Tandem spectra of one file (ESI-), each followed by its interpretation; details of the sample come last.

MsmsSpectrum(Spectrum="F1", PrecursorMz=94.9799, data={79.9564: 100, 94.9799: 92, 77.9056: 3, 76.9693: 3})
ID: Best ion formula, uncertain: CH3O3S-. Retention time: 2.0 min. Collision energy 57.
Chance of each structure for CH4O3S [M-H]-: 49% Methanesulfonic acid, CS(=O)(=O)O; 51% something else

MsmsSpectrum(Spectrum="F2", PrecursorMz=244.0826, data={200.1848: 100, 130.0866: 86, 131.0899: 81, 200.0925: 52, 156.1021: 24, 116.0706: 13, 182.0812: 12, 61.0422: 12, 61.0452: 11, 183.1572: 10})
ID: Assigned ions: 200.0925 C9H14NO4-, 156.1021 C8H14NO2-, 130.0866 C6H12NO2-. C10H14NO6-; most likely C10H15NO6 as [M-H]-. No structure assigned. The spectrum may be mixed. Retention time: 2.0 min. Collision energy 57.

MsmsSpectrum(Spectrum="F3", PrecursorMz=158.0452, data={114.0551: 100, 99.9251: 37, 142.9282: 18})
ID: C6H8NO4-; most likely C6H9NO4 as [M-H]-. No structure assigned. Retention time: 2.0 min. Collision energy 57.
Chance of each structure for C6H9NO4 [M-H]-: 10% CCG-IV, NC(C(=O)O)C1CC1C(=O)O; 3% 3-(carboxymethyl)azetidine-2-carboxylic acid, O=C(O)CC1CNC1C(=O)O; 87% something else

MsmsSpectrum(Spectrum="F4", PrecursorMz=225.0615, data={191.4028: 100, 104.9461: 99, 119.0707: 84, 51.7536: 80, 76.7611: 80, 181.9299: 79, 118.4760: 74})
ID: Best ion formula, uncertain: C7H13O8-. Some main peaks are unassigned, so the spectrum may be mixed. Retention time: 2.0 min. Collision energy 57.

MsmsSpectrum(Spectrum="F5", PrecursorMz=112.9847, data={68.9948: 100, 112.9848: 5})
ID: [M-H]- of C2HF3O2, probably Trifluoroacetic acid, O=C(O)C(F)(F)F. Class: Carboxylic acids and derivatives. A better scan would help confirm this. Retention time: 2.0 min. Collision energy 57.
Chance of each structure for C2HF3O2 [M-H]-: 77% Trifluoroacetic acid, O=C(O)C(F)(F)F; 23% something else

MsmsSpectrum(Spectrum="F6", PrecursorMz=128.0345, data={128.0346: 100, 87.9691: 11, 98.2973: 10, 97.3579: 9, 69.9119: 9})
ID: Ion formula C5H6NO3-; adduct and structure open. A better scan would help confirm this. Retention time: 2.0 min. Collision energy 57.

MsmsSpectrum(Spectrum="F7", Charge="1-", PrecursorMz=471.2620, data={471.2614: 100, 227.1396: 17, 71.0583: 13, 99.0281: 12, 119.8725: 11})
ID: Best ion formula, uncertain: C25H35N4O5-. This ion alone may not settle the call. Retention time: 2.0 min. Collision energy 57.

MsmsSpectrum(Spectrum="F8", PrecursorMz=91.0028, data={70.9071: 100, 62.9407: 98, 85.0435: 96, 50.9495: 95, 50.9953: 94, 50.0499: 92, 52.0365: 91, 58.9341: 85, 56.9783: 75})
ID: Likely inorganic or metal-containing ion. A better scan would help confirm this. Retention time: 2.0 min. Collision energy 57.

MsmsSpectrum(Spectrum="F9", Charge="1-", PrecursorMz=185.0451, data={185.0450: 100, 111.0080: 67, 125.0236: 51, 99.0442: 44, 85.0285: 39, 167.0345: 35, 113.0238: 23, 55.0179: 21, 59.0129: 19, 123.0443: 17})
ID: Best ion formula, uncertain: C8H9O5-. The call may need more than this one scan. Retention time: 2.0 min. Collision energy 57.

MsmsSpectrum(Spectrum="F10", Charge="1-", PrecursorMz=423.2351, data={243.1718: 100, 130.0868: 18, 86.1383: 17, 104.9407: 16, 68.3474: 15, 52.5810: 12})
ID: Best ion formula, uncertain: C18H35N2O9-. This ion alone may not settle the call. Retention time: 2.0 min. Collision energy 57.

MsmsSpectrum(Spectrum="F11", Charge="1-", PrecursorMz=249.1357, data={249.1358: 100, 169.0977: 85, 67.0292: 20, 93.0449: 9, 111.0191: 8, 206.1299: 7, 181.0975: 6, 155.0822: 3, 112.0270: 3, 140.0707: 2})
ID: Peaks explained: 206.1299 C11H16N3O-, 181.0975 C9H13N2O2-, 169.0977 C8H13N2O2-, 111.0191 C4H3N2O2-, 93.0449 C5H5N2-, 67.0292 C3H3N2-. Tentatively Cyclo(histidyl-leucyl), CC(C)CC1NC(=O)C(Cc2cnc[nH]2)NC1=O or a related isomer (C12H18N4O2, [M-H]-). Class: Carboxylic acids and derivatives. Retention time: 2.0 min. Collision energy 57.
Chance of each structure for C12H18N4O2 [M-H]-: 66% Cyclo(histidyl-leucyl), CC(C)CC1NC(=O)C(Cc2cnc[nH]2)NC1=O; 34% something else

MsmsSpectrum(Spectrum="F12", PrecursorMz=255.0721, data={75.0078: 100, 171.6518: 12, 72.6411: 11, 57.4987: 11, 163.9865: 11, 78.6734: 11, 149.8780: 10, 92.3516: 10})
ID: Ion formula C8H15O9-; adduct and structure open. A better scan would help confirm this. Retention time: 2.0 min. Collision energy 57.
Chance of each structure: 29% Gluconic acid, O=C(O)C(O)C(O)C(O)C(O)CO as [M+CH3COO]-; 7% 2,3,4,5,6,7,8-heptahydroxyoctanoic acid, O=C(O)C(O)C(O)C(O)C(O)C(O)C(O)CO as [M-H]-; 64% something else

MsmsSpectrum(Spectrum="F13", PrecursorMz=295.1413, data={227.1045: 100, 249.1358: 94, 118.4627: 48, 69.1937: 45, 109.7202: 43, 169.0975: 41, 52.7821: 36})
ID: Main product ions: 249.1358 C12H17N4O2-, 169.0975 C8H13N2O2-. Best ion formula, uncertain: C13H19N4O4-. Retention time: 2.0 min. Collision energy 57.

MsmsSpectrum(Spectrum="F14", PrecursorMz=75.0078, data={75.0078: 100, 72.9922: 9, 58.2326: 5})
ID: Ion formula C2H3O3-; adduct and structure open. A better scan would help confirm this. Retention time: 2.0 min. Collision energy 57.

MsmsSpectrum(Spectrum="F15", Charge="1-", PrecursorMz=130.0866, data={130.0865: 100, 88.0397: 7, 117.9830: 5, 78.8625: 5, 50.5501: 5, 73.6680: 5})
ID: Ion formula C6H12NO2-; adduct and structure open. A better scan would help confirm this. Retention time: 2.0 min. Collision energy 57.

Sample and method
MS platform: Thermo Q Exactive HF hybrid Orbitrap
Study design: Brain Heart Infusion bacterial growth medium was spiked with individual drugs to test whether drugs remain intact. These medium-only samples were compared with drug-treated stool-derived communities from another study. Each drug was run in positive and negative HILIC mode.
Preparation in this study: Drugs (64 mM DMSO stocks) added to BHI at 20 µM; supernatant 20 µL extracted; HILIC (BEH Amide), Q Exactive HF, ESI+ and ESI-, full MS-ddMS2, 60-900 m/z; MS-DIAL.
Sample metadata: dose: 20 µM; material: bacterial growth medium; treatment: Mefloquinehydrochloride; run type: medium control; medium: Brain Heart Infusion
Title: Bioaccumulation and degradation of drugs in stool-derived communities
